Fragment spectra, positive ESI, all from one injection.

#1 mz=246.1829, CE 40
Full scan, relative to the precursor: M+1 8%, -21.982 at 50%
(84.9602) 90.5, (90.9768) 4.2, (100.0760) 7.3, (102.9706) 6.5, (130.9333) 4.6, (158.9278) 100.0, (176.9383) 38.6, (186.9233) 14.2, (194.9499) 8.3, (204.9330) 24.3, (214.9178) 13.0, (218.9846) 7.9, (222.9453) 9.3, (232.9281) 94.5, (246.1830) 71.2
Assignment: Reads as inorganic or metal-containing ion. Estimated probability 0.80. tR 471 s.

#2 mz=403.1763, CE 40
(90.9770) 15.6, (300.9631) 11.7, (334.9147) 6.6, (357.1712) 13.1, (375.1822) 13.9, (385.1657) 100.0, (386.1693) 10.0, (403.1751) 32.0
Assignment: Reads as iron adduct ion (FeC18H35O6+). Estimated probability 0.53. The spectrum may be mixed. tR 471 s.

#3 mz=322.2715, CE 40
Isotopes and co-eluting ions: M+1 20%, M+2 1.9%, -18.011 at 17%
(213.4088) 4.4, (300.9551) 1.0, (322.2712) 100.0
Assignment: Tentative composition C18H37NNaO2+. This ion alone may not settle the call. tR 471 s.

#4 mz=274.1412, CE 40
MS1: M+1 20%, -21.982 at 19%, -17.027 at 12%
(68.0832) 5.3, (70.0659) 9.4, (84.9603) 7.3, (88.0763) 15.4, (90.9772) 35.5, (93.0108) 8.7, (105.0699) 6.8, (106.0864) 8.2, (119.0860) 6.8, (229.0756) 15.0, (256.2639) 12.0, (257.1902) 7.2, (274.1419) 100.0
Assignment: Small ions: 119.0860 C9H11+, 106.0864 C4H12NO2+, 105.0699 C8H9+, 88.0763 C4H10NO+, 70.0659 C4H8N+. Commonly read as 70.0659 (proline immonium), though other structures fit. tR 471 s.

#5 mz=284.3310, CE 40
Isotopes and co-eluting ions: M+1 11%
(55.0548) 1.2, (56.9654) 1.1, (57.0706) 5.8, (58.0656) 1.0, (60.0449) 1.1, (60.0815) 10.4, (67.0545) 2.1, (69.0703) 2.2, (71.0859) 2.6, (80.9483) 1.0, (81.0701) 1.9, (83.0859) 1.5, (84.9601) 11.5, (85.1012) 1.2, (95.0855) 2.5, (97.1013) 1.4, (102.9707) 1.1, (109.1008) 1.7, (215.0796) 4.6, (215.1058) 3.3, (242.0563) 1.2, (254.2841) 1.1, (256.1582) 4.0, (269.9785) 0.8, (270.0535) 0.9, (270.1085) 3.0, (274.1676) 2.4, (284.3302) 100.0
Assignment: Small ions: 85.1012 C6H13+, 83.0859 C6H11+, 81.0701 C6H9+, 71.0859 C5H11+, 69.0703 C5H9+, 67.0545 C5H7+, 60.0815 C3H10N+, 60.0449 C2H6NO+, 58.0656 C3H8N+, 57.0706 C4H9+, 55.0548 C4H7+. tR 471 s.

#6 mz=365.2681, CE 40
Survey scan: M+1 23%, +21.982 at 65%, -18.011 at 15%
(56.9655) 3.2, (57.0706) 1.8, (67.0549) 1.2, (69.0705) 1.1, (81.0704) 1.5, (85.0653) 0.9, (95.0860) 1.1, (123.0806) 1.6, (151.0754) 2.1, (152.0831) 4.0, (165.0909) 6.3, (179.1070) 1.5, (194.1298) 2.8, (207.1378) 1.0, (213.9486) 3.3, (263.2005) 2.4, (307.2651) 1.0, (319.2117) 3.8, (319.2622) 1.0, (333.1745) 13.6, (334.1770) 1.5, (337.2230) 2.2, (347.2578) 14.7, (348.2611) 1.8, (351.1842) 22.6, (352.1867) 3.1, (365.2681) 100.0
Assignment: Tentative composition C22H37O4+. The call may need more than this one scan. tR 472 s.

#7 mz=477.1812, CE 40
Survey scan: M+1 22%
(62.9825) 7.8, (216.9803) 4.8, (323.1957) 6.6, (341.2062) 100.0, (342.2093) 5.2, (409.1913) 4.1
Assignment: Unassigned. tR 472 s.

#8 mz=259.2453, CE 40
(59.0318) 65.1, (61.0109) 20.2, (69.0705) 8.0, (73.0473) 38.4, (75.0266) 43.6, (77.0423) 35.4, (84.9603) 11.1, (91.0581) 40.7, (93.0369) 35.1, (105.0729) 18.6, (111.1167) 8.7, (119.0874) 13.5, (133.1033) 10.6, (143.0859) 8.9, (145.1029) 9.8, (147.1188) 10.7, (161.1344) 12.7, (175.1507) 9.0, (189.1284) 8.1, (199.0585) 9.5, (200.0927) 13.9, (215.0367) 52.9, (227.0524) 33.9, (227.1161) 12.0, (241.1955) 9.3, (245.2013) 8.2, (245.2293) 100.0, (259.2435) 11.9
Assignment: Unknown. The spectrum may be mixed. tR 472 s.

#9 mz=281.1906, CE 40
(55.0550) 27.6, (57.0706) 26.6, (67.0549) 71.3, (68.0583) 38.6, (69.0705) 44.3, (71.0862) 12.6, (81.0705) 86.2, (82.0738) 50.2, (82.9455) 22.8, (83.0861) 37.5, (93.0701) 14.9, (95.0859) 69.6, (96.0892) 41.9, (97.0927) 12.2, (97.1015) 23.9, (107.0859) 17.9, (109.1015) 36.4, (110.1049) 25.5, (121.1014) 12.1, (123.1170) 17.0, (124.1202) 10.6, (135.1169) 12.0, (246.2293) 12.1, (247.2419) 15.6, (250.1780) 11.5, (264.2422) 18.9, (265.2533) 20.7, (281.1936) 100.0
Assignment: Small ions: 135.1169 C10H15+, 123.1170 C9H15+, 121.1014 C9H13+, 109.1015 C8H13+, 107.0859 C8H11+, 97.1015 C7H13+, 95.0859 C7H11+, 93.0701 C7H9+, 83.0861 C6H11+, 81.0705 C6H9+, 71.0862 C5H11+, 69.0705 C5H9+, 67.0549 C5H7+, 57.0706 C4H9+, 55.0550 C4H7+. The spectrum may be mixed. tR 472 s.

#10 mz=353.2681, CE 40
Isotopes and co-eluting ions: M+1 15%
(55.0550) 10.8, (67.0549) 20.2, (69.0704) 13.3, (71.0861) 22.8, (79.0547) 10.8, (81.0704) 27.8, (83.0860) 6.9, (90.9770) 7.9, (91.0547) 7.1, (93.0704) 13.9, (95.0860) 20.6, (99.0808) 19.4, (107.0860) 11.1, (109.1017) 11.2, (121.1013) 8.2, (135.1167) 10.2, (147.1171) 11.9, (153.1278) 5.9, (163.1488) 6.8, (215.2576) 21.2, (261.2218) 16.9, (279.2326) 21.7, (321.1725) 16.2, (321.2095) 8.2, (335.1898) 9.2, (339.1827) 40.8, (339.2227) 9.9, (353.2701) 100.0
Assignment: The ion is C21H37O4+. Estimated probability 1.00. tR 472 s.
Peaks: 55.0550: C4H7+ | 67.0549: C5H7+ | 69.0704: C5H9+ | 71.0861: C5H11+ | 79.0547: C6H7+ | 81.0704: C6H9+ | 83.0860: C6H11+ | 91.0547: C7H7+ | 93.0704: C7H9+ | 95.0860: C7H11+ | 99.0808: C6H11O+ | 107.0860: C8H11+ | 109.1017: C8H13+ | 121.1013: C9H13+ | 135.1167: C10H15+ | 147.1171: C11H15+ | 153.1278: C10H17O+ | 163.1488: C12H19+ | 261.2218: C18H29O+ | 279.2326: C18H31O2+ | 353.2701: precursor

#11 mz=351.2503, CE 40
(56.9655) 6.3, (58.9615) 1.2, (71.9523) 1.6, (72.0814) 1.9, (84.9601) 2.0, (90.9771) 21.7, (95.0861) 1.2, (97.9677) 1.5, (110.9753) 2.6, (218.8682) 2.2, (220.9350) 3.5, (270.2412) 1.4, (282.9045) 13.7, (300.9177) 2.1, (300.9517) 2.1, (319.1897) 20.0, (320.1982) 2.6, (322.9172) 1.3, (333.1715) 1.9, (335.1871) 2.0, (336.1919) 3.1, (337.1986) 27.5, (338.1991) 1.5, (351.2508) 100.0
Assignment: The ion is C19H36NaO4+. This ion alone may not settle the call. The spectrum may be mixed. tR 472 s.

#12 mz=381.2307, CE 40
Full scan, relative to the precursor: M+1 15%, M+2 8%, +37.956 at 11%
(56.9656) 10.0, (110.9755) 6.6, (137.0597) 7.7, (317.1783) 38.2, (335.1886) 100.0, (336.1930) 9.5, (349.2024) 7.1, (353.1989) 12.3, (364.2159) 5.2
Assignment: Mass differences fit C2H6O to 335.1886. Candidate ion formulas, none certain: C18H37O6S+ (score 0.73, explains 53%). The first would be C18H36O6S as [M+H]+. Under C18H37O6S+: fragment formulas: 353.1989 C16H33O6S+, 335.1886 C16H31O5S+, 317.1783 C16H29O4S+, 137.0597 C8H9O2+, 110.9755 CH3O4S+. tR 472 s.

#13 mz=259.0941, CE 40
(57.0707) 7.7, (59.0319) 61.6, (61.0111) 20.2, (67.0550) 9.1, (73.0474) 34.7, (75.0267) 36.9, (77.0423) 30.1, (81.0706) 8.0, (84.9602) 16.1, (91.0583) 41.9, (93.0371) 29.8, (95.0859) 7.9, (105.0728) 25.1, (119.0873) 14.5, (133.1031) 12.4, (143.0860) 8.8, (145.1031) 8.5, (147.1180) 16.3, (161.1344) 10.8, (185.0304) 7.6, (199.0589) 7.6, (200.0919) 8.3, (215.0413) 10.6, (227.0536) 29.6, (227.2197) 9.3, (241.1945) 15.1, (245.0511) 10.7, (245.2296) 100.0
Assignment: Tentative composition C13H16NaO4+. The call may need more than this one scan. Much of the strong signal is not assigned to this ion. The spectrum may be mixed. tR 472 s.

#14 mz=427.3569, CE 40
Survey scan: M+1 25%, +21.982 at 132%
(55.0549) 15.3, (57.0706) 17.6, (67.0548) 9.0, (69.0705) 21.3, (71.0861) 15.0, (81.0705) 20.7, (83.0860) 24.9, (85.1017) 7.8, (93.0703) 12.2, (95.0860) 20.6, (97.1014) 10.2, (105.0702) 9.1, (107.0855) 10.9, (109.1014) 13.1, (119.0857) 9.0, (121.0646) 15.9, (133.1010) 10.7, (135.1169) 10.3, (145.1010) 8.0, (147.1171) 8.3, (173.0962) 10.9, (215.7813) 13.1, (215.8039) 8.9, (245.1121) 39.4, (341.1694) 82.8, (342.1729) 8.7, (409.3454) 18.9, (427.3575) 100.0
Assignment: C29H47O2+; most likely C29H46O2 as [M+H]+. No structure assigned. Estimated probability 0.77. tR 473 s.
Peaks: 55.0549: C4H7+ | 57.0706: C4H9+ | 67.0548: C5H7+ | 69.0705: C5H9+ | 71.0861: C5H11+ | 81.0705: C6H9+ | 83.0860: C6H11+ | 85.1017: C6H13+ | 93.0703: C7H9+ | 95.0860: C7H11+ | 97.1014: C7H13+ | 105.0702: C8H9+ | 107.0855: C8H11+ | 109.1014: C8H13+ | 119.0857: C9H11+ | 121.0646: C8H9O+ | 133.1010: C10H13+ | 135.1169: C10H15+ | 145.1010: C11H13+ | 147.1171: C11H15+ | 173.0962: C12H13O+ | 427.3575: precursor
Possible structures for C29H46O2 [M+H]+ (probability): Stigmast-4-ene-3,6-dione, CCC(CCC(C)C1CCC2C3CC(=O)C4=CC(=O)CCC4(C)C3CCC12C)C(C)C 0.15 | not listed 0.85

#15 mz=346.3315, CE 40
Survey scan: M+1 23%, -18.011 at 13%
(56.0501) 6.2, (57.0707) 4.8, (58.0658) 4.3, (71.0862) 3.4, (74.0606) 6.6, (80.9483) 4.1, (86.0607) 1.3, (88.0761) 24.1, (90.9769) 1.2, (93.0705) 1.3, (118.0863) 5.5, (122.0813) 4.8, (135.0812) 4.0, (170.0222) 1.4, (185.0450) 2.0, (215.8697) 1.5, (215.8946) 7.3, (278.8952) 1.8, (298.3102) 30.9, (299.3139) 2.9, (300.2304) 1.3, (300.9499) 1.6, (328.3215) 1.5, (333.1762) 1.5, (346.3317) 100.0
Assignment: Tentatively N,N-bis(2-hydroxyethyl)hexadecan-1-amine oxide, CCCCCCCCCCCCCCCC[N+]([O-])(CCO)CCO or a related isomer (C20H43NO3, [M+H]+). Class: Organonitrogen compounds. Estimated probability 0.58. tR 473 s.
Peaks: 56.0501: C3H6N+ | 57.0707: C4H9+ | 58.0658: C3H8N+ | 71.0862: C5H11+ | 74.0606: C3H8NO+ | 86.0607: C4H8NO+ | 88.0761: C4H10NO+ | 93.0705: C7H9+ | 118.0863: C5H12NO2+ | 122.0813: C4H12NO3+ | 298.3102: C19H40NO+ | 328.3215: C20H42NO2+ | 346.3317: precursor
Possible structures for C20H43NO3 [M+H]+ (probability): N,N-bis(2-hydroxyethyl)hexadecan-1-amine oxide, CCCCCCCCCCCCCCCC[N+]([O-])(CCO)CCO 0.58 | not listed 0.42

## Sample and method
Organism or sample type: Triticum aestivum
Acquired on: Thermo Q Exactive HF-X Orbitrap
Run details: material: grain; method: positive polarity, C18; extract: 80% methanol; strain: Zhoumai 22; cultivar: ZM22; sample source: wheat grains
Data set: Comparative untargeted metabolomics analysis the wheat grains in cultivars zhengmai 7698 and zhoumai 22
